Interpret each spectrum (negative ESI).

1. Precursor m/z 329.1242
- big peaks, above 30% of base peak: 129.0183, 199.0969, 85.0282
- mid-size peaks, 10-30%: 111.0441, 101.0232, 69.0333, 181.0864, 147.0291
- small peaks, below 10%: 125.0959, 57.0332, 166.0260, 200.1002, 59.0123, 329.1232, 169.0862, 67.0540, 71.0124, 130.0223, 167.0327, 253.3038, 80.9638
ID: Composition C15H21O8-; not identified further. CE 27.5.

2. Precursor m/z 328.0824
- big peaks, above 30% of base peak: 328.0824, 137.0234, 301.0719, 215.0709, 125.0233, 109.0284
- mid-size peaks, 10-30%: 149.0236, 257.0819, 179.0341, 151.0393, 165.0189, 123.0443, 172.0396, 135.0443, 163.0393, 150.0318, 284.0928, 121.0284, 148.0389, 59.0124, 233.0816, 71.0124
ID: Ion C17H14NO6-, likely [M-H]- of C17H15NO6; structure open. CE 27.5.
Peak formulas, by exact mass: m/z 328.0824 precursor; m/z 301.0719 C16H13O6- (loss of HCN); m/z 284.0928 C16H14NO4- (loss of CO2); m/z 257.0819 C15H13O4- (loss of C2HNO2); m/z 215.0709 C13H11O3-; m/z 172.0396 C10H6NO2-; m/z 165.0189 C8H5O4-; m/z 163.0393 C9H7O3-; m/z 151.0393 C8H7O3-; m/z 150.0318 C8H6O3-•; m/z 149.0236 C8H5O3-; m/z 135.0443 C8H7O2-; m/z 123.0443 C7H7O2-

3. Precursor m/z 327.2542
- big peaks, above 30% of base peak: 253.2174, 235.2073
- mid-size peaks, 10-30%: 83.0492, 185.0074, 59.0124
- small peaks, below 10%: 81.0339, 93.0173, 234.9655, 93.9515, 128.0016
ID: Candidate ion formulas, none certain: C19H35O4-, score 0.46. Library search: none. CE 27.5.

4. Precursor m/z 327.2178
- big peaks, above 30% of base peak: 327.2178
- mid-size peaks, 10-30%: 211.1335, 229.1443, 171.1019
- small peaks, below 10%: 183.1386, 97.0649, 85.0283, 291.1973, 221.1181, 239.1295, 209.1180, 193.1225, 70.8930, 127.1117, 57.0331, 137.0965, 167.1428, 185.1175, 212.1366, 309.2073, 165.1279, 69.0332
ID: Ion formula probably C18H31O5-. This spectrum alone may not be enough to confirm it. CE 27.5.
Peak formulas, by exact mass: m/z 327.2178 precursor; m/z 309.2073 C18H29O4- (loss of H2O); m/z 291.1973 C18H27O3- (loss of 2 H2O); m/z 239.1295 C13H19O4- (loss of C5H12O); m/z 229.1443 C12H21O4- (loss of C6H10O); m/z 211.1335 C12H19O3-; m/z 209.1180 C12H17O3-; m/z 185.1175 C10H17O3-; m/z 183.1386 C11H19O2-; m/z 171.1019 C9H15O3-; m/z 165.1279 C11H17O-; m/z 137.0965 C9H13O-

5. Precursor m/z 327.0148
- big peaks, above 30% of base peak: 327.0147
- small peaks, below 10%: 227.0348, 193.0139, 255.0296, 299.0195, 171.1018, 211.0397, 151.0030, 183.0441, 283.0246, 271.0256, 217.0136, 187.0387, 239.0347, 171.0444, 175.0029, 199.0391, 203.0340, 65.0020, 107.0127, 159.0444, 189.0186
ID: Ion C16H7O8-, likely [M-H]- of C16H8O8; structure open. CE 27.5.

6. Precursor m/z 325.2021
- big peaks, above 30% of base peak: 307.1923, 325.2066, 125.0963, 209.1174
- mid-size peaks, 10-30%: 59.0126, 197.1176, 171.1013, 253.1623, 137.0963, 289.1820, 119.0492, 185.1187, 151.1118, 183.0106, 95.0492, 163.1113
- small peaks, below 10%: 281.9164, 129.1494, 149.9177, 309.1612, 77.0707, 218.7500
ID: Neutral losses: H2O to 307.1923, 2 H2O to 289.1820. No confident formula. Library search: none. CE 27.5.

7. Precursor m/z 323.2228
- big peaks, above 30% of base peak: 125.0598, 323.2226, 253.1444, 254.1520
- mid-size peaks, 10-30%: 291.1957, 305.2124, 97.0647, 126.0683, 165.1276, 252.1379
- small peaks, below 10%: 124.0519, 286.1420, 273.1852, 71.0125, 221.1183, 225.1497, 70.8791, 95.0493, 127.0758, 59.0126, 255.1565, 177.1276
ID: Ion C19H31O4-, likely [M-H]- of C19H32O4; structure open. CE 27.5.

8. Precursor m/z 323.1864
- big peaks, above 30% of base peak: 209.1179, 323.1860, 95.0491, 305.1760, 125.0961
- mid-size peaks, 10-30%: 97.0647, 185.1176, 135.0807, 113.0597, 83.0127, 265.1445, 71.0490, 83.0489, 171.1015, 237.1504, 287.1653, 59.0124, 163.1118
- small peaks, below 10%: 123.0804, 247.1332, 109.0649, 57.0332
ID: Neutral losses: H2O to 305.1760, 2 H2O to 287.1653. No confident formula. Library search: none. CE 27.5.

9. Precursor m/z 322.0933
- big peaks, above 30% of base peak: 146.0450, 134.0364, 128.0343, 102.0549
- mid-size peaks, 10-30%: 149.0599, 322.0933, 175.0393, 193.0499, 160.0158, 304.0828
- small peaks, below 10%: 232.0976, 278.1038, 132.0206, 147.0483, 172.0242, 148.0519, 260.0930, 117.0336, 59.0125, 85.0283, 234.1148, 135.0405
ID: Neutral losses: H2O to 304.0828, C5H7NO3 to 193.0499. No confident formula. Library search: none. CE 27.5.

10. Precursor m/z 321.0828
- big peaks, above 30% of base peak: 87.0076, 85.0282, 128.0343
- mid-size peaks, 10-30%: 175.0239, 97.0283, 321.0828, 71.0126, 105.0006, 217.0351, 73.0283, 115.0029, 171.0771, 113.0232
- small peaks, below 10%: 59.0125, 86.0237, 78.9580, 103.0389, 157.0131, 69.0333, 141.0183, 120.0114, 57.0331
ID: Ion formula probably C12H17O10-. This spectrum alone may not be enough to confirm it. CE 27.5.

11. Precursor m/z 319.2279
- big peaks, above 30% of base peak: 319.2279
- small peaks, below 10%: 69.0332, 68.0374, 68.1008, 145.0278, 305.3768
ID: Composition C20H31O3-; not identified further. CE 27.5.

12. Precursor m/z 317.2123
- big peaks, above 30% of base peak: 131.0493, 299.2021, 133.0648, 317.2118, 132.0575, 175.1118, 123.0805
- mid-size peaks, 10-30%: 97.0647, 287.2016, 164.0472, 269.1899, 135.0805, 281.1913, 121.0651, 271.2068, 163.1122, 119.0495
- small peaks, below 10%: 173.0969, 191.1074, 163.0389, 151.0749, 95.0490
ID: Composition C20H29O3-; not identified further. CE 27.5.

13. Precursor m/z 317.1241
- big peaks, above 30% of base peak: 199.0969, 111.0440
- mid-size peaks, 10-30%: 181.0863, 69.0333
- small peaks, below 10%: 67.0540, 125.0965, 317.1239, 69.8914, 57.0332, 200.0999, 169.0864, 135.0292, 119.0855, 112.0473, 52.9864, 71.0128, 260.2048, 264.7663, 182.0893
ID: Ion formula probably C14H21O8-. CE 27.5.
Possible structures for C14H22O8 [M-H]- (probability): CC(C)C(=O)CC1C(O)C=C(C(=O)O)OC1C(O)C(O)CO, p=9%; CC=CC=CC(=O)OC(C(O)CO)C(OC(C)=O)C(O)CO, p=6%; 3-pentylpentane-1,2,4,5-tetracarboxylic acid, CCCCCC(C(CC(=O)O)C(=O)O)C(CC(=O)O)C(=O)O, p=4%; something else, p=81%
Peak formulas, by exact mass: m/z 317.1239 precursor; m/z 199.0969 C10H15O4-; m/z 181.0863 C10H13O3-; m/z 125.0965 C8H13O-

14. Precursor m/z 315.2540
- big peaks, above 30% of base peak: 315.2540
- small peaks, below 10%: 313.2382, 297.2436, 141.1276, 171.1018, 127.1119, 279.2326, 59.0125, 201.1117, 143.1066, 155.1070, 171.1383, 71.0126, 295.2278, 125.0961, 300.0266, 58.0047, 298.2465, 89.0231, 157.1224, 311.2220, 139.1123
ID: Ion formula probably C18H35O4-. This spectrum alone may not be enough to confirm it. CE 27.5.
Possible structures for C18H36O4 [M-H]- (probability): 9,18-dihydroxyoctadecanoic acid, O=C(O)CCCCCCCC(O)CCCCCCCCCO, p=9%; 10,18-dihydroxyoctadecanoic acid, O=C(O)CCCCCCCCC(O)CCCCCCCCO, p=5%; 2,10-dihydroxyoctadecanoic acid, CCCCCCCCC(O)CCCCCCCC(O)C(=O)O, p=5%; 9,10-Dihydroxystearic acid, CCCCCCCCC(O)C(O)CCCCCCCC(=O)O, p=4%; 11,18-dihydroxyoctadecanoic acid, O=C(O)CCCCCCCCCC(O)CCCCCCCO, p=4%; something else, p=73%
Peak formulas, by exact mass: m/z 315.2540 precursor; m/z 297.2436 C18H33O3- (loss of H2O); m/z 279.2326 C18H31O2- (loss of 2 H2O); m/z 171.1383 C10H19O2-; m/z 171.1018 C9H15O3-; m/z 155.1070 C9H15O2-; m/z 141.1276 C9H17O-; m/z 139.1123 C9H15O-; m/z 127.1119 C8H15O-

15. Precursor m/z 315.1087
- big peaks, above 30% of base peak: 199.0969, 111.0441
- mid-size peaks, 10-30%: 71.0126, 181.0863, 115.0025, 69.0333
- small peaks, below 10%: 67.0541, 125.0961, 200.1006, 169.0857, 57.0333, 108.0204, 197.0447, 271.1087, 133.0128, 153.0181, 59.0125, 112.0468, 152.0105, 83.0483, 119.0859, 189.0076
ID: Ion formula probably C14H19O8-. CE 27.5.
Peak formulas, by exact mass: m/z 199.0969 C10H15O4-; m/z 181.0863 C10H13O3-

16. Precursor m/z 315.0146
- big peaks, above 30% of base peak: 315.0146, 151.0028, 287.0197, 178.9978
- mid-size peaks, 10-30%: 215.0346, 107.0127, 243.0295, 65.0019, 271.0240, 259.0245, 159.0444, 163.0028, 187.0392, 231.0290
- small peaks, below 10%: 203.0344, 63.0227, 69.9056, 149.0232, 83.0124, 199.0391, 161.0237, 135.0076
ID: Ion C15H7O8-, likely [M-H]- of C15H8O8; structure open. CE 27.5.

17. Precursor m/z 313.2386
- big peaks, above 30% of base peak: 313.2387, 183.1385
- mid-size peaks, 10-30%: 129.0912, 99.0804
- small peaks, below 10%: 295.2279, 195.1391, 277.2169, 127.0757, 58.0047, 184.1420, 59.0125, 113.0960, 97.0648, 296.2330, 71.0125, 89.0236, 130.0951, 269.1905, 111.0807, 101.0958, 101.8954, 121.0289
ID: Ion formula probably C18H33O4-. This spectrum alone may not be enough to confirm it. CE 27.5.
Peak formulas, by exact mass: m/z 313.2387 precursor; m/z 295.2279 C18H31O3- (loss of H2O); m/z 277.2169 C18H29O2- (loss of 2 H2O); m/z 195.1391 C12H19O2-; m/z 183.1385 C11H19O2-; m/z 127.0757 C7H11O2-

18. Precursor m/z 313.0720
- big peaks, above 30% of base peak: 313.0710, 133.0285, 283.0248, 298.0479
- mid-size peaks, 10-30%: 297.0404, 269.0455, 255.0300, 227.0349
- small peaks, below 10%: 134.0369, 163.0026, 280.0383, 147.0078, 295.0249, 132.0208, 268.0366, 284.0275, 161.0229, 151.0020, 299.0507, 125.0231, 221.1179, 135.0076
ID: Composition C17H13O6-; not identified further. CE 27.5.
Peak formulas, by exact mass: m/z 313.0710 precursor; m/z 298.0479 C16H10O6-•; m/z 297.0404 C16H9O6- (loss of CH4); m/z 269.0455 C15H9O5- (loss of C2H4O); m/z 227.0349 C13H7O4- (loss of C4H6O2); m/z 134.0369 C8H6O2-•

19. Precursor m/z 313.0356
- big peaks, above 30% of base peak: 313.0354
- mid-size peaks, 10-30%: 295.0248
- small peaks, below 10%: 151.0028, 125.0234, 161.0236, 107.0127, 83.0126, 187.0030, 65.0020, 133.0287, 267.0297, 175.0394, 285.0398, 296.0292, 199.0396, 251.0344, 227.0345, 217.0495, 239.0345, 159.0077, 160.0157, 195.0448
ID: Neutral losses: H2O to 295.0248, CO to 285.0398, CH2O2 to 267.0297, C3H2O3 to 227.0345. No confident formula. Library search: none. CE 27.5.

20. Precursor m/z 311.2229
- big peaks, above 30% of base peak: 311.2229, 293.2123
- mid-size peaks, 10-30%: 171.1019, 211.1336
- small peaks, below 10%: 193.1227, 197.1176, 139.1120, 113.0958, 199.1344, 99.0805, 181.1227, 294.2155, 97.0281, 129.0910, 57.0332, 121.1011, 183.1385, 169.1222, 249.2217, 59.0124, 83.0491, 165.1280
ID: Ion formula probably C18H31O4-. This spectrum alone may not be enough to confirm it. CE 27.5.
Peak formulas, by exact mass: m/z 311.2229 precursor; m/z 293.2123 C18H29O3- (loss of H2O); m/z 249.2217 C17H29O- (loss of CH2O3); m/z 211.1336 C12H19O3-; m/z 199.1344 C11H19O3-; m/z 197.1176 C11H17O3-; m/z 193.1227 C12H17O2-; m/z 183.1385 C11H19O2-; m/z 181.1227 C11H17O2-; m/z 171.1019 C9H15O3-; m/z 165.1280 C11H17O-; m/z 139.1120 C9H15O-

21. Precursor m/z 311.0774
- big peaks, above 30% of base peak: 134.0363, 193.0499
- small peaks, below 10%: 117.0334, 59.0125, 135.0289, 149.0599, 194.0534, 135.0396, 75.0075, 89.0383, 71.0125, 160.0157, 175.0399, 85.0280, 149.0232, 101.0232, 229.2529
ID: Ion formula probably C14H15O8-. This spectrum alone may not be enough to confirm it. CE 27.5.

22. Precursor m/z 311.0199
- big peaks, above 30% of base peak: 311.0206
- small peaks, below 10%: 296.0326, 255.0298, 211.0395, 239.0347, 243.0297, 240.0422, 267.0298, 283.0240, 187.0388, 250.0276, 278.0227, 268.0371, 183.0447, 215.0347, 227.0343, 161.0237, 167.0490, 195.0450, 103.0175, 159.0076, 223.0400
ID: Composition C16H7O7-; not identified further. CE 27.5.

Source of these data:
Study organism: Albizia julibrissin
Instrument: Q Exactive
Dataset: Reference metabolome of Albizia julibrissin, several tissues, redundant spectra removed
